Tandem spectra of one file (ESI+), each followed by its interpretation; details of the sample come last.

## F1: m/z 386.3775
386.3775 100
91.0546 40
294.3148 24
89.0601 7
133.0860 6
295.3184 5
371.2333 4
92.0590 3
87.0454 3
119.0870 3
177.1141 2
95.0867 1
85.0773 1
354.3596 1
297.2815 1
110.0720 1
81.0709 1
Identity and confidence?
Low-mass fragments fit 91.0546 C7H7+, 89.0601 C4H9O2+. Commonly read as 91.0546 (benzyl or tropylium), 89.0601 (polyethylene glycol unit), though other structures fit. No confident formula. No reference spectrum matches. tR 6.9 min.

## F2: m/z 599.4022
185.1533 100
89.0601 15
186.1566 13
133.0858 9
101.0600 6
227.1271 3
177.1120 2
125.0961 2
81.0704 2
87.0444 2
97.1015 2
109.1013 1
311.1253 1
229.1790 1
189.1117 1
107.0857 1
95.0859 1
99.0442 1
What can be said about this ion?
Ion formula probably C29H59O12+. Another ion of the same compound would help confirm this. tR 4.9 min.
Assigned peaks: 185.1533 C11H21O2+ | 101.0600 C5H9O2+ | 89.0601 C4H9O2+

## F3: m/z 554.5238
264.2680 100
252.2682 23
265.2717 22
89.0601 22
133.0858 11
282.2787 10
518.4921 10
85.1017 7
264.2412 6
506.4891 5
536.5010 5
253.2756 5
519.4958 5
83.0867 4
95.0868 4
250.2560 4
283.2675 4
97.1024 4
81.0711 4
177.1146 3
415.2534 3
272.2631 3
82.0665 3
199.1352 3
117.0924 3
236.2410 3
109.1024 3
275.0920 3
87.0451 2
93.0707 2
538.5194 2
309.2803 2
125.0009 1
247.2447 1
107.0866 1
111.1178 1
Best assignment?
Low-mass fragments fit 89.0601 C4H9O2+, 85.1017 C6H13+. Commonly read as 89.0601 (polyethylene glycol unit), though other structures fit. No confident formula. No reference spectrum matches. tR 7.4 min.

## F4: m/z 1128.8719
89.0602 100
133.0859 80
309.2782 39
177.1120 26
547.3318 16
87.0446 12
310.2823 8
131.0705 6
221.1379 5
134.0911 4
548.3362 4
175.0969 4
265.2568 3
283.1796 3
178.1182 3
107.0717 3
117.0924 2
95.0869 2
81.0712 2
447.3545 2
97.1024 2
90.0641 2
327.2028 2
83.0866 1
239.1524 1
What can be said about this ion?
Low-mass fragments fit 131.0705 C6H11O3+, 89.0602 C4H9O2+, 87.0446 C4H7O2+. Commonly read as 89.0602 (polyethylene glycol unit), though other structures fit. No confident formula. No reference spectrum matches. tR 7.2 min.

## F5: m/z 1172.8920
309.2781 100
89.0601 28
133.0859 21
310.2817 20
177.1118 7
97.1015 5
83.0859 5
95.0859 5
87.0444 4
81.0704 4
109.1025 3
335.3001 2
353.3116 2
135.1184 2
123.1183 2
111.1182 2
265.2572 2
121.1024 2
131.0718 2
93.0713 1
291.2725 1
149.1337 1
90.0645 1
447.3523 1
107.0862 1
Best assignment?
Low-mass fragments fit 97.1015 C7H13+, 89.0601 C4H9O2+, 83.0859 C6H11+. Commonly read as 89.0601 (polyethylene glycol unit), though other structures fit. No confident formula. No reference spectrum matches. tR 7.0 min.

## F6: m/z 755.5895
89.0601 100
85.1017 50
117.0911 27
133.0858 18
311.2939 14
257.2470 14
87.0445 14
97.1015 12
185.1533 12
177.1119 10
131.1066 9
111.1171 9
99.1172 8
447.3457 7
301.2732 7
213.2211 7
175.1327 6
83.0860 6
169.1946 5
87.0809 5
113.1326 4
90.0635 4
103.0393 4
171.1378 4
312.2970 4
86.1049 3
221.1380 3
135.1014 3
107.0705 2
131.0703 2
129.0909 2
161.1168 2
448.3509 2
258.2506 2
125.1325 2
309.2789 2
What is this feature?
Ion C40H83O12+, likely [M+H]+ of C40H82O12; structure open. Class: Organooxygen compounds. tR 6.0 min.
Assigned peaks: 311.2939 C20H39O2+ | 301.2732 C18H37O3+ | 257.2470 C16H33O2+ | 213.2211 C14H29O+ | 185.1533 C11H21O2+ | 177.1119 C8H17O4+ | 175.1327 C9H19O3+ | 169.1946 C12H25+ | 131.1066 C7H15O2+ | 117.0911 C6H13O2+ | 113.1326 C8H17+ | 111.1171 C8H15+ | 99.1172 C7H15+ | 97.1015 C7H13+ | 89.0601 C4H9O2+ | 87.0809 C5H11O+ | 87.0445 C4H7O2+ | 85.1017 C6H13+ | 83.0860 C6H11+
Structure candidates for C40H82O12 [M+H]+, most likely first: CCCCCCCCCCCCOCCOCCOCCOCCOCCOCCOCCOCCOCCOCCOCCOCCCCCC, p=30% | CCCCCCCCCCCCOCC(C)OCC(C)OCC(C)OCC(C)OCC(C)OCC(C)OCCOCCOCCOCCOCCO, p=8% | CCCCCCCCCCCCCCCCCCOCCOCCOCCOCCOCCOCCOCCOCCOCCOCCOCCO, p=3% | not listed, p=59%

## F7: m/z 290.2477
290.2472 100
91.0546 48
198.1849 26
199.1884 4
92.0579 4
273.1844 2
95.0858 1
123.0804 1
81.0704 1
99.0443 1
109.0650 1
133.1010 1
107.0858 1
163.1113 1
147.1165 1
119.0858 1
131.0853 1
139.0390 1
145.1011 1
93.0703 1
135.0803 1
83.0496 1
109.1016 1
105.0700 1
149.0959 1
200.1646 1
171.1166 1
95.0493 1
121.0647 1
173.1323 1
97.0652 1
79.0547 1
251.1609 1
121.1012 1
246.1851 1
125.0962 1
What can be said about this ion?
Ion C19H32NO+, likely [M]+ of C19H32NO; structure open. tR 3.5 min.
Assigned peaks: 290.2472 C19H32NO+ (precursor) | 198.1849 C12H24NO+ loss of C7H8 | 91.0546 C7H7+ loss of C12H25NO
Structure candidates for C19H32NO [M]+, most likely first: CC(=O)CCCCCCCC[N+](C)(C)Cc1ccccc1 (in silico), p=20% | not listed, p=80%

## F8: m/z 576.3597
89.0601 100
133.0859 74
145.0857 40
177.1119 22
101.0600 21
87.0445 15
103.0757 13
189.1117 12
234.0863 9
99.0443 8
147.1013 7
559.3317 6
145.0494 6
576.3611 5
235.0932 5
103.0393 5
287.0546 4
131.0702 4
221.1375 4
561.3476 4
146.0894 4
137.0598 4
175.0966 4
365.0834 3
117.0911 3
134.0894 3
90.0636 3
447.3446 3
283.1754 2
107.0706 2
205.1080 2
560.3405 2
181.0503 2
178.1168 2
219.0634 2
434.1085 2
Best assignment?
Ion C25H54NO13+, likely [M+NH4]+ of C25H50O13; structure open. A better scan would help confirm this. tR 2.6 min.
Assigned peaks: 576.3611 C25H54NO13+ (precursor) | 559.3317 C25H51O13+ loss of NH3 | 189.1117 C9H17O4+ | 177.1119 C8H17O4+ | 147.1013 C7H15O3+ | 145.0857 C7H13O3+ | 145.0494 C6H9O4+ | 131.0702 C6H11O3+ | 103.0757 C5H11O2+ | 103.0393 C4H7O3+ | 101.0600 C5H9O2+ | 99.0443 C5H7O2+ | 89.0601 C4H9O2+ | 87.0445 C4H7O2+
Structure candidates for C25H50O13 [M+NH4]+, most likely first: COCCOCCOCCOCCOCCOCCOCCOCCOCCOCCOCCC(=O)OC, p=4% | OCCOCCOCCOCCOCCOCCOCCOCCOCCOCCOCCOCC1CO1, p=3% | CCOC(=O)CCOCCOCCOCCOCCOCCOCCOCCOCCOCCOCCO, p=3% | not listed, p=90%

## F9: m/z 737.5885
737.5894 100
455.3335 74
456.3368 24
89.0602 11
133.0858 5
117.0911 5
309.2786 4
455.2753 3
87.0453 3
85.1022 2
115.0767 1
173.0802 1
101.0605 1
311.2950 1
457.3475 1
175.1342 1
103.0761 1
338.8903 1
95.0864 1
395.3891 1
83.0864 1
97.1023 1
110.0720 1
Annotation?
Ion formula probably C42H82NaO8+. tR 7.3 min.
Assigned peaks: 737.5894 C42H82NaO8+ (precursor) | 455.3335 C24H48NaO6+ | 309.2786 C20H37O2+ | 117.0911 C6H13O2+

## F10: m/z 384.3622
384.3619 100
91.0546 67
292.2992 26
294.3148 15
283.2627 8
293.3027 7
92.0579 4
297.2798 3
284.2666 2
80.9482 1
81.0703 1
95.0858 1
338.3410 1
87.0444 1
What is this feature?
Ion C27H46N+, likely [M]+ of C27H46N; structure open. tR 7.6 min.
Assigned peaks: 384.3619 C27H46N+ (precursor) | 294.3148 C20H40N+ loss of C7H6 | 292.2992 C20H38N+ loss of C7H8 | 91.0546 C7H7+
Structure candidates for C27H46N [M]+, most likely first: CCCCCC=CCC=CCCCCCCCC[N+](C)(C)Cc1ccccc1 (in silico), p=14% | not listed, p=86%

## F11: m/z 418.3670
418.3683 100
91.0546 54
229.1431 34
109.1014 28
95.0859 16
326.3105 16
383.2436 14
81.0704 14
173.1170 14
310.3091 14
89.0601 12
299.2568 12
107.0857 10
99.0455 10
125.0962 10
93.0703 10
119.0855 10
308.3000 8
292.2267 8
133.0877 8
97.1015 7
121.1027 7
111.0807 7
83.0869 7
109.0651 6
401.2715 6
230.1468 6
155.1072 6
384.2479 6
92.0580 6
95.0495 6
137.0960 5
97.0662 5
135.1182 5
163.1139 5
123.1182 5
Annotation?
Ion formula probably C27H48NO2+. tR 4.6 min.
Assigned peaks: 418.3683 C27H48NO2+ (precursor) | 292.2267 C18H30NO2+ loss of C9H18 | 155.1072 C9H15O2+ | 137.0960 C9H13O+ | 125.0962 C8H13O+ | 119.0855 C9H11+ | 111.0807 C7H11O+ | 109.1014 C8H13+ | 109.0651 C7H9O+ | 107.0857 C8H11+ | 97.1015 C7H13+ | 95.0859 C7H11+ | 95.0495 C6H7O+ | 93.0703 C7H9+ | 91.0546 C7H7+ | 81.0704 C6H9+
Structure candidates for C27H44O2 [M+NH4]+, most likely first: Calcidiol, C=C1CCC(O)CC1=CC=C1CCCC2(C)C1CCC2C(C)CCCC(C)(C)O, p=22% | alfacalcidol, C=C1C(=CC=C2CCCC3(C)C2CCC3C(C)CCCC(C)C)CC(O)CC1O, p=7% | not listed, p=71%

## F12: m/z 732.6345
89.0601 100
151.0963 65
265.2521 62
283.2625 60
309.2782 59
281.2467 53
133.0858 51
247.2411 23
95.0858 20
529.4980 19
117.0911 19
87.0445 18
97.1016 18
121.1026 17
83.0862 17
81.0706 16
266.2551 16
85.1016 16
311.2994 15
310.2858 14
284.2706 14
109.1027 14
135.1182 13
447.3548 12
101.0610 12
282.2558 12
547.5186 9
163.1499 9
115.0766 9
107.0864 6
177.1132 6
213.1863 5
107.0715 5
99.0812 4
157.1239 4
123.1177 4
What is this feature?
Ion formula probably C42H86NO8+. tR 7.3 min.
Assigned peaks: 309.2782 C20H37O2+ | 283.2625 C18H35O2+ | 281.2467 C18H33O2+ | 265.2521 C18H33O+ | 151.0963 C6H15O4+ | 123.1177 C9H15+ | 117.0911 C6H13O2+ | 107.0864 C8H11+ | 99.0812 C6H11O+ | 97.1016 C7H13+ | 95.0858 C7H11+ | 87.0445 C4H7O2+ | 85.1016 C6H13+ | 83.0862 C6H11+ | 81.0706 C6H9+

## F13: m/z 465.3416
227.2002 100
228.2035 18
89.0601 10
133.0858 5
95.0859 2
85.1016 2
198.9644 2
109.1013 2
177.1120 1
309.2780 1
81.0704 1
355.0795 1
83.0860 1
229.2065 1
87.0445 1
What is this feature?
Ion formula probably C24H49O8+. Another ion of the same compound would help confirm this. tR 5.4 min.
Assigned peaks: 227.2002 C14H27O2+ | 89.0601 C4H9O2+

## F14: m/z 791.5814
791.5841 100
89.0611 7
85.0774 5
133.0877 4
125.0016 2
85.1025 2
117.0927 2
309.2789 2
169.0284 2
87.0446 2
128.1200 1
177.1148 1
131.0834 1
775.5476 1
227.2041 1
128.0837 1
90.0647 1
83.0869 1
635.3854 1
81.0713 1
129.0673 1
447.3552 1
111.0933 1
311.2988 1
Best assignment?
Ion formula probably C41H84NaO12+. Another ion of the same compound would help confirm this. tR 6.1 min.

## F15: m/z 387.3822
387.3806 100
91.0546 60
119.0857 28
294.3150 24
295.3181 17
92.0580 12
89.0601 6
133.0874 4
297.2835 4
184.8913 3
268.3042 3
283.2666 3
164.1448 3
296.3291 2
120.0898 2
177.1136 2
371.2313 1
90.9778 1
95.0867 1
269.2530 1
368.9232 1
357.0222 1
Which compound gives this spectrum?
Low-mass fragments fit 119.0857 C9H11+, 91.0546 C7H7+, 89.0601 C4H9O2+. Commonly read as 91.0546 (benzyl or tropylium), though other structures fit. No confident formula. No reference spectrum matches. tR 7.6 min.

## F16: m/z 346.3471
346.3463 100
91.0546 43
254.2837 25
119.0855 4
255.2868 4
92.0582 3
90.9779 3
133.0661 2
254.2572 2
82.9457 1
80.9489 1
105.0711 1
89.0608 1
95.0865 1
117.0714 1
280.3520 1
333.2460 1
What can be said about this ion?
Candidate ion formulas, none certain: C24H44N+ 0.72. Assuming C24H44N+: assigned ions: 254.2837 C17H36N+, 119.0855 C9H11+, 91.0546 C7H7+. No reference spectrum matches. tR 7.7 min.

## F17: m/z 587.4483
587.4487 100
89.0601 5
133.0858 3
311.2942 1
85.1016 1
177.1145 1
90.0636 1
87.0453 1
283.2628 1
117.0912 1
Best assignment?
Ion formula probably C31H64NaO8+. Another ion of the same compound would help confirm this. tR 6.0 min.
Assigned peaks: 587.4487 C31H64NaO8+ (precursor) | 311.2942 C20H39O2+ | 283.2628 C18H35O2+ | 117.0912 C6H13O2+ | 85.1016 C6H13+

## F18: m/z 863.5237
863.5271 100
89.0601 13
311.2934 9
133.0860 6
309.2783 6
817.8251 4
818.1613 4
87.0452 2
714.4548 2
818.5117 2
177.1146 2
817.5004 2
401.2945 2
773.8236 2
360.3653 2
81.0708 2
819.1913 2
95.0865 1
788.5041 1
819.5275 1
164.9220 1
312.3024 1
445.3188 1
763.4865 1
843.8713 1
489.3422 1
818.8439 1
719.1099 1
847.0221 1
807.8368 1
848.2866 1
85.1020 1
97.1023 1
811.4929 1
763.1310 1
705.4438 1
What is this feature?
Low-mass fragments fit 89.0601 C4H9O2+. Commonly read as 89.0601 (polyethylene glycol unit), though other structures fit. No confident formula. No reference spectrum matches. tR 7.7 min.

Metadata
Listed for the study as a whole: Homo sapiens, environmental samples
MS platform: Orbitrap (Q-Exactive)
Study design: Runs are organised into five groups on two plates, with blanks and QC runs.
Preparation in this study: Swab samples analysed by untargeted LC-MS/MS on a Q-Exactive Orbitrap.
This injection: material: swab
MassIVE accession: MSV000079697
